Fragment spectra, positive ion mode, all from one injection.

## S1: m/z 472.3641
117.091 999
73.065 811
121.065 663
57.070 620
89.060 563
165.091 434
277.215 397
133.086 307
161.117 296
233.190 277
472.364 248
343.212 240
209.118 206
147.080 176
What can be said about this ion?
C26H50NO6+; most likely C26H46O6 as [M+NH4]+. No structure assigned. This scan alone may not settle the call. (p = 0.82). tR 7.3 min.
Candidates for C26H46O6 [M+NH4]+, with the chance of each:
  CCOCCOCCOCCOCCOCCOc1ccc(C(C)(C)CC(C)(C)C)cc1: 0.40
  something else: 0.60

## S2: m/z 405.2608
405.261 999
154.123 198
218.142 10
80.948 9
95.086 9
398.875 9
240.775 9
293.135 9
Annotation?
The ion is C22H38NaO5+. This ion alone may not settle the call. tR 7.5 min.

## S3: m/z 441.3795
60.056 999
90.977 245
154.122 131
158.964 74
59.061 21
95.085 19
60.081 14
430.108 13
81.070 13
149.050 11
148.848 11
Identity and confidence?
Candidate ion formulas, none certain: C24H49N4O3+ 0.41. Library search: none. tR 7.8 min.

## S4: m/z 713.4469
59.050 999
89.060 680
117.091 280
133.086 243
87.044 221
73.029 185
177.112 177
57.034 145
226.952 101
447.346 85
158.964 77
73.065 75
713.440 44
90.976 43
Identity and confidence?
Ion formula probably C36H66NaO12+. This ion alone may not settle the call. (p = 0.71). tR 7.9 min.

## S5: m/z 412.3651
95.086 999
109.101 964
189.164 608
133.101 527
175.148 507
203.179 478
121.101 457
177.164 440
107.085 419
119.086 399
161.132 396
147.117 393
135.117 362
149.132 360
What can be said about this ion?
The ion is C29H47O+. What was isolated is the M+1 isotope of that ion. (p = 0.96). tR 7.9 min.

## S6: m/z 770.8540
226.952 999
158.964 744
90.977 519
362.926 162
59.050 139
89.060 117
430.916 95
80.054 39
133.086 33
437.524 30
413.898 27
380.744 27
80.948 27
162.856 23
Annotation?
Small ions: 89.060 C4H9O2+, 59.050 C3H7O+. Formula: undetermined. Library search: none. tR 8.1 min.

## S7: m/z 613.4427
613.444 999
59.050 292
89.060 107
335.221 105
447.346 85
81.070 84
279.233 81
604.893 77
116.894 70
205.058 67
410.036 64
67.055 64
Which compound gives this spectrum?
Small ions: 89.060 C4H9O2+, 81.070 C6H9+, 67.055 C5H7+, 59.050 C3H7O+. Possible markers: 89.060 (polyethylene glycol unit). Candidate ion formulas, none certain: C33H61N2O8+ 0.17. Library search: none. tR 8.2 min.

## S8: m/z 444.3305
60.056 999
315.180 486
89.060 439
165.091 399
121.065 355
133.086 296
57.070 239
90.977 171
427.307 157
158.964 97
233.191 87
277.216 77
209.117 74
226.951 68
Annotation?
Assigned ions: 315.180 C16H27O6+, 165.091 C10H13O2+, 121.065 C8H9O+. Likely CC(C)(C)CC(C)(C)c1ccc(OCCOCCOCCOCCOCCO)cc1 (C24H42O6, [M+NH4]+). (p = 0.73). tR 8.3 min.
Candidates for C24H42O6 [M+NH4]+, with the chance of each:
  CC(C)(C)CC(C)(C)c1ccc(OCCOCCOCCOCCOCCO)cc1: 0.73
  something else: 0.27

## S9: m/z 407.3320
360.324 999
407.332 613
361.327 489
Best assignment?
Ion formula probably C23H45NNaO3+. What was isolated is the M+1 isotope of that ion. (p = 0.90). tR 8.3 min.

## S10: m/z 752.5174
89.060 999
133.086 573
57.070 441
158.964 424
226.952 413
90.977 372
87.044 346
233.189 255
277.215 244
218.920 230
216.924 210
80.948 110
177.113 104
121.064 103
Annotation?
Small ions: 133.086 C6H13O3+, 89.060 C4H9O2+, 87.044 C4H7O2+, 57.070 C4H9+. Possible markers: 133.086 (polyethylene glycol unit), 89.060 (polyethylene glycol unit). Formula: undetermined. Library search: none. tR 8.9 min.

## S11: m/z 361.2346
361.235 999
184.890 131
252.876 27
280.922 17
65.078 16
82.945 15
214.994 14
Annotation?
The ion is C20H34NaO4+. This ion alone may not settle the call. tR 9.2 min.

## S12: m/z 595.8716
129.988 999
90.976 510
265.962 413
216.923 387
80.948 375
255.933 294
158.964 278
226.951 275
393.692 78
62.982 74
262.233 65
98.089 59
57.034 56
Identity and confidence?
Reads as inorganic or metal-containing ion. (p = 0.80). tR 9.4 min.

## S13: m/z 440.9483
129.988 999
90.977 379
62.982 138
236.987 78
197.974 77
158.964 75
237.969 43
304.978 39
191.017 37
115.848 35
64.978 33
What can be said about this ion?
Reads as inorganic or metal-containing ion. (p = 0.80). tR 9.5 min.

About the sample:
Sample origin: Homo sapiens
MS platform: Q Exactive
Study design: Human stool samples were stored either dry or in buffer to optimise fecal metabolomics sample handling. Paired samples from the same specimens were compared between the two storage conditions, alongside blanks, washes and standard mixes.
Method: C18 RP UHPLC positive, Q Exactive
Material: stool
Treatment: stored in buffer
Title: Neurogerm Core buffer-stored samples.
Keywords: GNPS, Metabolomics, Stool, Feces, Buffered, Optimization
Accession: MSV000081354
